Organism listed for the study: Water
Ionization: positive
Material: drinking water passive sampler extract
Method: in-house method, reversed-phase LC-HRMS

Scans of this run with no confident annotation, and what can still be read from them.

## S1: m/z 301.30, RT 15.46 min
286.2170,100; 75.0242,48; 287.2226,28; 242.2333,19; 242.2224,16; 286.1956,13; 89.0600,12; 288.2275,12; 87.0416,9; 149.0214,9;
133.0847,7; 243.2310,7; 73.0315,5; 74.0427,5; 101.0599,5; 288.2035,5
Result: Small ions: 101.0599 C5H9O2+, 89.0600 C4H9O2+. No formula scored well. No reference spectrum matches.

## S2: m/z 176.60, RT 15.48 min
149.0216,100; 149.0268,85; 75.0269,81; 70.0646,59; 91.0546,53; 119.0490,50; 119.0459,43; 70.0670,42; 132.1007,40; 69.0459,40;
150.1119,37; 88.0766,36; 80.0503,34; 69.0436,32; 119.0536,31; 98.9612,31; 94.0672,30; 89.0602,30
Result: No formula scored well. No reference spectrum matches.

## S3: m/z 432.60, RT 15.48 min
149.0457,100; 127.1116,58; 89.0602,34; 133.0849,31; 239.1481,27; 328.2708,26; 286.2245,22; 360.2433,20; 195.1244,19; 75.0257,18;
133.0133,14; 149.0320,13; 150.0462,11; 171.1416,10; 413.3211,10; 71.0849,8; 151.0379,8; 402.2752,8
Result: Small ions: 149.0457 C6H5N4O+, 127.1116 C8H15O+, 89.0602 C4H9O2+. Possible markers: 89.0602 (polyethylene glycol unit). No formula scored well. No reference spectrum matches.
